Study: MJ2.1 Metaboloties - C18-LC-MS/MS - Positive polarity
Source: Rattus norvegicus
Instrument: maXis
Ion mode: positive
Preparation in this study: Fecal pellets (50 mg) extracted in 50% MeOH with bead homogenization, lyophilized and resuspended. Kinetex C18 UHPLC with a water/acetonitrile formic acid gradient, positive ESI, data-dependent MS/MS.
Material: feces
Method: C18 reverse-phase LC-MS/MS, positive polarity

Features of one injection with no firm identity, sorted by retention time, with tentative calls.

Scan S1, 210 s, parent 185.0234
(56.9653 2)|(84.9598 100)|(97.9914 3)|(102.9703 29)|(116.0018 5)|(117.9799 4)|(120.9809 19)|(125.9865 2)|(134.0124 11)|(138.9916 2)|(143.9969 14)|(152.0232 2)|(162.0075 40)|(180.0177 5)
Likely calcium adduct ion: CaC5H9N2O3+. Confidence 0.93.

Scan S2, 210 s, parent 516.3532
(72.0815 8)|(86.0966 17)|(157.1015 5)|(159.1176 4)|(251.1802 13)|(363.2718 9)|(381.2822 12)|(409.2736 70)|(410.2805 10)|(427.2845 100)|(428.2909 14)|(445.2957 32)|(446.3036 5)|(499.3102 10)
Likely formula C27H46O8 ([M+NH4]+, ion C27H50NO8+). Confidence 0.86.
Fragment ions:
- 157.1015 C12H13+
- 251.1802 C19H23+
- 427.2845 C27H39O4+
- 445.2957 C27H41O5+

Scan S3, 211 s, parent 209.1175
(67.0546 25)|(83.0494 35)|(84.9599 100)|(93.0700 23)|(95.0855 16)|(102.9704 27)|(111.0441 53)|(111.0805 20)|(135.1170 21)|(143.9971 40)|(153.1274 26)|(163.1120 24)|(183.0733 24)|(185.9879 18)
Composition C12H17O3+; not identified further. Confidence 0.99.
Fragment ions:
- 67.0546 C5H7+
- 83.0494 C5H7O+
- 93.0700 C7H9+
- 95.0855 C7H11+
- 111.0441 C6H7O2+
- 111.0805 C7H11O+
- 135.1170 C10H15+
- 153.1274 C10H17O+
- 163.1120 C11H15O+

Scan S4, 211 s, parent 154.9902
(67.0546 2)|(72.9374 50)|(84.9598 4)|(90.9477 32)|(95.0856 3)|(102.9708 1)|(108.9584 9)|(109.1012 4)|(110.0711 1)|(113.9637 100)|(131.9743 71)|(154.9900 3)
Reads as inorganic or metal-containing ion. Confidence 0.80.

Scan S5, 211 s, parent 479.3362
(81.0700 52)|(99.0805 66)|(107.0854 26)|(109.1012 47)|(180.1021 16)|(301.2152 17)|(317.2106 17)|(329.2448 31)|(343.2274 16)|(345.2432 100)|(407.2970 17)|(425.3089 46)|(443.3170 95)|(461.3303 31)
Losses from the precursor: 2 H2O to 443.3170. Low-mass fragments fit 109.1012 C8H13+, 107.0854 C8H11+, 99.0805 C6H11O+, 81.0700 C6H9+.

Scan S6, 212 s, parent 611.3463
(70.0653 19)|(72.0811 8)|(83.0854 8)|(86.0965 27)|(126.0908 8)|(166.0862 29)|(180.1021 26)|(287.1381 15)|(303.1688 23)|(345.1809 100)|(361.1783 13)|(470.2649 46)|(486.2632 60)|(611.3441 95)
Likely formula C33H46N4O7 ([M+H]+, ion C33H47N4O7+). Class: Tetrapyrroles and derivatives. Confidence 0.84.
Fragment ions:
- 70.0653 C4H8N+
- 72.0811 C4H10N+
- 83.0854 C6H11+
- 86.0965 C5H12N+
- 126.0908 C7H12NO+
- 166.0862 C9H12NO2+
- 180.1021 C10H14NO2+
- 287.1381 C16H19N2O3+
- 303.1688 C17H23N2O3+
- 345.1809 C19H25N2O4+
- 470.2649 C26H36N3O5+
- 486.2632 C31H36NO4+
- 611.3441 C33H47N4O7+ precursor
Structure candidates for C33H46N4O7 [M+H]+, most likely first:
- CCC1C(C=C2NC(Cc3[nH]c(CC4NC(=O)C(C(C)O)=C4C)c(C)c3CCC(=O)O)=C(CCC(=O)O)C2C)NC(=O)C1C: 9%
- CCC1C(CC2=NC(Cc3[nH]c(CC4NC(=O)C(CCO)=C4C)c(C)c3CCC(=O)O)C(CCC(=O)O)=C2C)NC(=O)C1C (in silico): 7%
- CCC1=C(C)C(Cc2[nH]c(Cc3[nH]c(CC4NC(=O)C(C)C4CCO)c(C)c3CCC(=O)O)c(CCC(=O)O)c2C)NC1=O (in silico): 4%
- none of these: 80%

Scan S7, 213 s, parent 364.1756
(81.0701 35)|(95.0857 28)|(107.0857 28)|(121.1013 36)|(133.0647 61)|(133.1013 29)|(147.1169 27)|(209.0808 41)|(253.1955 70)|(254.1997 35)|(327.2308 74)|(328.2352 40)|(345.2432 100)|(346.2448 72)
Likely formula C19H22O6 ([M+NH4]+, ion C19H26NO6+). This scan alone may not settle the call. Confidence 0.81.
Fragment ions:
- 81.0701 C6H9+
- 95.0857 C7H11+
- 107.0857 C8H11+
- 121.1013 C9H13+
- 133.0647 C9H9O+
- 133.1013 C10H13+
- 147.1169 C11H15+
- 209.0808 C11H13O4+

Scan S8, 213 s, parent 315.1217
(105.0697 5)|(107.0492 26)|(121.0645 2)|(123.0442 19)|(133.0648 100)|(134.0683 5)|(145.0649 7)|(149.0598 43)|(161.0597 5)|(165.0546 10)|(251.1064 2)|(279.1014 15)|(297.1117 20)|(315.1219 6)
Tentatively 6-Hydroxyenterolactone, O=C1OCC(Cc2cccc(O)c2)C1Cc1cc(O)ccc1O or a related isomer (C18H18O5, [M+H]+). Class: Furanoid lignans. Confidence 0.52.
Fragment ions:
- 105.0697 C8H9+
- 107.0492 C7H7O+
- 123.0442 C7H7O2+
- 133.0648 C9H9O+
- 145.0649 C10H9O+
- 149.0598 C9H9O2+
- 161.0597 C10H9O2+
- 165.0546 C9H9O3+
- 279.1014 C18H15O3+
- 297.1117 C18H17O4+
- 315.1219 C18H19O5+ precursor
Structure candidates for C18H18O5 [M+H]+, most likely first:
- 5-Hydroxyenterolactone, O=C1OCC(Cc2cccc(O)c2)C1Cc1cc(O)cc(O)c1: 26%
- 4'-Hydroxyenterolactone, O=C1OCC(Cc2ccc(O)c(O)c2)C1Cc1cccc(O)c1: 10%
- 4-Hydroxyenterolactone, O=C1OCC(Cc2cccc(O)c2)C1Cc1ccc(O)c(O)c1: 8%
- 6'-Hydroxyenterolactone, O=C1OCC(Cc2cc(O)ccc2O)C1Cc1cccc(O)c1: 4%
- 6-Hydroxyenterolactone, O=C1OCC(Cc2cccc(O)c2)C1Cc1cc(O)ccc1O: 4%
- none of these: 48%

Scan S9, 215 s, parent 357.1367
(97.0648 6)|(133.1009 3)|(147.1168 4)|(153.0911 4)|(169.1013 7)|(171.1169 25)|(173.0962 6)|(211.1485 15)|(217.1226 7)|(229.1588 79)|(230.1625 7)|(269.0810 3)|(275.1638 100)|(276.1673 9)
Tentative composition C17H25O6S+. This scan alone may not settle the call. Confidence 0.65.
Fragment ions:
- 97.0648 C6H9O+
- 147.1168 C11H15+
- 153.0911 C9H13O2+
- 169.1013 C13H13+
- 171.1169 C13H15+
- 173.0962 C12H13O+
- 211.1485 C16H19+
- 217.1226 C14H17O2+
- 229.1588 C16H21O+
- 275.1638 C17H23O3+

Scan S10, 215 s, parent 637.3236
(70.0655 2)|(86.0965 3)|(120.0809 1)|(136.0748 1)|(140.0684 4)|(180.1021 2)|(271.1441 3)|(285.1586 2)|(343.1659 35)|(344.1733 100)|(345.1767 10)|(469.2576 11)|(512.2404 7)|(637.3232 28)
Likely formula C17H22N2O4 ([2M+H]+, ion C34H45N4O8+). This ion alone may not settle the call. Confidence 0.73.
Fragment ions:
- 343.1659 C19H23N2O4+
- 344.1733 C19H24N2O4+•
- 512.2404 C27H34N3O7+
- 637.3232 C34H45N4O8+ precursor

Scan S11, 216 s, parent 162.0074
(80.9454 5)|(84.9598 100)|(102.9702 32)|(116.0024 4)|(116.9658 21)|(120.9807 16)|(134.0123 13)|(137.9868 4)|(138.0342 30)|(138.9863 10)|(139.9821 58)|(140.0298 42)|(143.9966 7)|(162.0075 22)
Reads as inorganic or metal-containing ion. Confidence 0.80.

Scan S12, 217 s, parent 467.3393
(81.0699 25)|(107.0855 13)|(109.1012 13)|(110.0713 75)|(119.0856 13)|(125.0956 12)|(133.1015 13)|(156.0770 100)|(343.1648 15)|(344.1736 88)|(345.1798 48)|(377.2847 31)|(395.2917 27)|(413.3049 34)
Low-mass fragments fit 133.1015 C10H13+, 119.0856 C9H11+, 110.0713 C5H8N3+, 109.1012 C8H13+, 107.0855 C8H11+, 81.0699 C6H9+. Commonly read as 110.0713 (histidine immonium), though other structures fit.

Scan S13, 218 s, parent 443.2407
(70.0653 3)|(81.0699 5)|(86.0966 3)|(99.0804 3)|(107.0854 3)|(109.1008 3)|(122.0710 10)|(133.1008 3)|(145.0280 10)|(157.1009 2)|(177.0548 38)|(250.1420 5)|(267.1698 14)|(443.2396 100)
Likely formula C24H36O6 ([M+Na]+, ion C24H36NaO6+). Confidence 0.76.
Fragment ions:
- 81.0699 C6H9+
- 99.0804 C6H11O+
- 107.0854 C8H11+
- 109.1008 C8H13+
- 133.1008 C10H13+
- 145.0280 C9H5O2+
- 157.1009 C12H13+
- 177.0548 C10H9O3+
- 443.2396 C24H36NaO6+ precursor

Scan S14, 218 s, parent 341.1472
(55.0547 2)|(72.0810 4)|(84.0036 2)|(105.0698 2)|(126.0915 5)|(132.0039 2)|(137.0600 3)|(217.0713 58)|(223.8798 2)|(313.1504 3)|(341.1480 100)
Tentative composition C17H22N2NaO4+. Confidence 0.71.
Fragment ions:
- 55.0547 C4H7+
- 72.0810 C4H10N+
- 126.0915 C7H12NO+
- 137.0600 C8H9O2+
- 217.0713 C10H12NNaO3+•
- 341.1480 C17H22N2NaO4+ precursor

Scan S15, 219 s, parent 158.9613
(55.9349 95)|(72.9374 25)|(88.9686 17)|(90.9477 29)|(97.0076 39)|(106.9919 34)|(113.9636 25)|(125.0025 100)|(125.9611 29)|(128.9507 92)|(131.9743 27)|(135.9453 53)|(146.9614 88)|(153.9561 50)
Reads as inorganic or metal-containing ion. Confidence 0.80.

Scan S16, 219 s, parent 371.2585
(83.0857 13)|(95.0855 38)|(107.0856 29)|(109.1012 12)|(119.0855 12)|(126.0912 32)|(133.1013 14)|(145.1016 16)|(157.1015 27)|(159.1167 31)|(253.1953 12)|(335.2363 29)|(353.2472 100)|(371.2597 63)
Losses from the precursor: H2O to 353.2472. Low-mass fragments fit 159.1167 C12H15+, 157.1015 C12H13+, 145.1016 C11H13+, 133.1013 C10H13+, 119.0855 C9H11+, 109.1012 C8H13+, 107.0856 C8H11+, 95.0855 C7H11+, 83.0857 C6H11+.

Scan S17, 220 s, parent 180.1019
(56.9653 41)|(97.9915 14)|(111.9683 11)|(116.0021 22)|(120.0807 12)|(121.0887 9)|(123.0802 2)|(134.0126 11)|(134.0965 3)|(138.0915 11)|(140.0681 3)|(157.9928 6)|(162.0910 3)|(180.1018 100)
Composition C10H14NO2+; not identified further.

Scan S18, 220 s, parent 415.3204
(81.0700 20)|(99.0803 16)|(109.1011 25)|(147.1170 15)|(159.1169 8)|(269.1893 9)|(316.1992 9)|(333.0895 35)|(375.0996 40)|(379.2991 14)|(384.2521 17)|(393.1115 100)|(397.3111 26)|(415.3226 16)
Composition C27H43O3+; not identified further. Some main peaks are unassigned, so the spectrum may be mixed.

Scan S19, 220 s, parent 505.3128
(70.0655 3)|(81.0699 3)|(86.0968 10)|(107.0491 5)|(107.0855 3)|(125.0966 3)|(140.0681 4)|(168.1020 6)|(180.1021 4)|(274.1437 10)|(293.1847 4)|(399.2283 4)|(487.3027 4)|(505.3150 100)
Losses from the precursor: H2O to 487.3027. Low-mass fragments fit 125.0966 C8H13O+, 107.0855 C8H11+, 86.0968 C5H12N+, 81.0699 C6H9+, 70.0655 C4H8N+. Commonly read as 86.0968 (leucine or isoleucine immonium), 70.0655 (proline immonium), though other structures fit.

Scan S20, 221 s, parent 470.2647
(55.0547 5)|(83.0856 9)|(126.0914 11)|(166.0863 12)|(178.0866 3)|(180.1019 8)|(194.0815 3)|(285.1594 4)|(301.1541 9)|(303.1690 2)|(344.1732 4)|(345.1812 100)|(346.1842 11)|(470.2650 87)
Tentative composition C26H36N3O5+. Possibly formed in the source. Confidence 0.82.
Fragment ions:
- 55.0547 C4H7+
- 83.0856 C6H11+
- 126.0914 C7H12NO+
- 166.0863 C9H12NO2+
- 180.1019 C10H14NO2+
- 285.1594 C17H21N2O2+
- 301.1541 C17H21N2O3+
- 345.1812 C19H25N2O4+
- 470.2650 C26H36N3O5+ precursor

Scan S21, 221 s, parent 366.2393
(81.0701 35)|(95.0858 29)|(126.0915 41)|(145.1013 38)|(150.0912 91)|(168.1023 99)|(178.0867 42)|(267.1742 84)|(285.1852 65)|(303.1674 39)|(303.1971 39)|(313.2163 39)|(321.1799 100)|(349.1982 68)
Likely calcium adduct ion: CaC15H38N2O5+. Confidence 0.53.

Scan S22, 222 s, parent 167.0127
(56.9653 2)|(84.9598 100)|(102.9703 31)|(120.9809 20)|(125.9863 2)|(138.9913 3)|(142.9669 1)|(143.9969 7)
Reads as inorganic or metal-containing ion. Confidence 0.80.

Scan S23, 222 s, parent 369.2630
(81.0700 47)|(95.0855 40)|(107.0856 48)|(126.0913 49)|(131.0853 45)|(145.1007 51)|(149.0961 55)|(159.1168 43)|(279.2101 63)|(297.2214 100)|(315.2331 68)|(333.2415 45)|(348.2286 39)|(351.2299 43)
Losses from the precursor: 2 H2O to 333.2415, 3 H2O to 315.2331. Low-mass fragments fit 159.1168 C12H15+, 149.0961 C10H13O+, 145.1007 C11H13+, 131.0853 C10H11+, 107.0856 C8H11+, 95.0855 C7H11+, 81.0700 C6H9+.

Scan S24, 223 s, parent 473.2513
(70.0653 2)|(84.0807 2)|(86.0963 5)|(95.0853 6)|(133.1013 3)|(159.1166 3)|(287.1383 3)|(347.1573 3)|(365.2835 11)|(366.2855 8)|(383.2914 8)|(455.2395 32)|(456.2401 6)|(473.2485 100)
Low-mass fragments fit 159.1166 C12H15+, 133.1013 C10H13+, 95.0853 C7H11+, 86.0963 C5H12N+, 84.0807 C5H10N+, 70.0653 C4H8N+. Commonly read as 86.0963 (leucine or isoleucine immonium), though other structures fit.

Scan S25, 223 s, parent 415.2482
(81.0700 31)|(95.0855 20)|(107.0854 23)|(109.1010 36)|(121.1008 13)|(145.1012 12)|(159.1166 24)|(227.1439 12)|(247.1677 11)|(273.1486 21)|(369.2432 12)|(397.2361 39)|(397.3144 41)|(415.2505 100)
Losses from the precursor: CH2O2 to 369.2432. Low-mass fragments fit 159.1166 C12H15+, 145.1012 C11H13+, 121.1008 C9H13+, 109.1010 C8H13+, 107.0854 C8H11+, 95.0855 C7H11+, 81.0700 C6H9+.

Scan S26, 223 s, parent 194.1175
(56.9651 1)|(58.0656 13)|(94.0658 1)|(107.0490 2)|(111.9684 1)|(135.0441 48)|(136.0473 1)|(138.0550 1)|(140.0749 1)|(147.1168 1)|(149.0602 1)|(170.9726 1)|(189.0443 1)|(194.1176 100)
Tentatively (4-carboxyphenyl)methyl-trimethylazanium, C[N+](C)(C)Cc1ccc(C(=O)O)cc1 (C11H16NO2, [M]+). Confidence 0.58.
Fragment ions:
- 58.0656 C3H8N+
- 135.0441 C8H7O2+
- 194.1176 C11H16NO2+ precursor
Structure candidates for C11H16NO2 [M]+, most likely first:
- (4-carboxyphenyl)methyl-trimethylazanium, C[N+](C)(C)Cc1ccc(C(=O)O)cc1: 58%
- (3-carboxyphenyl)methyl-trimethylazanium, C[N+](C)(C)Cc1cccc(C(=O)O)c1: 6%
- none of these: 36%

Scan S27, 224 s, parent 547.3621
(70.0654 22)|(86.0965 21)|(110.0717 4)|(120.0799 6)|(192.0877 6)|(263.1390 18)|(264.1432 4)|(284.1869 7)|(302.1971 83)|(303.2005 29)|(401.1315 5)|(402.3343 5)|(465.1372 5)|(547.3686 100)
Low-mass fragments fit 86.0965 C5H12N+, 70.0654 C4H8N+. Commonly read as 86.0965 (leucine or isoleucine immonium), 70.0654 (proline immonium), though other structures fit.

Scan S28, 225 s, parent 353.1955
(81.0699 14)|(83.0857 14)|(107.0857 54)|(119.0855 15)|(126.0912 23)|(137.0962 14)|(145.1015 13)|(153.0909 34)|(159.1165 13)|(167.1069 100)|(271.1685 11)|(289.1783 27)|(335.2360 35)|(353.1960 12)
Tentative composition C19H29O6+. Confidence 0.64.
Fragment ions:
- 81.0699 C6H9+
- 83.0857 C6H11+
- 107.0857 C8H11+
- 119.0855 C9H11+
- 137.0962 C9H13O+
- 145.1015 C11H13+
- 153.0909 C9H13O2+
- 159.1165 C12H15+
- 167.1069 C10H15O2+
- 271.1685 C18H23O2+
- 353.1960 C19H29O6+ precursor

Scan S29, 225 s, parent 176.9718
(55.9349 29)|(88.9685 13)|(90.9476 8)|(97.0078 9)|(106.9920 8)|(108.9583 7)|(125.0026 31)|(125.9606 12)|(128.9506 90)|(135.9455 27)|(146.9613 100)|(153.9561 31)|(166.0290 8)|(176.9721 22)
Reads as inorganic or metal-containing ion. Confidence 0.80.
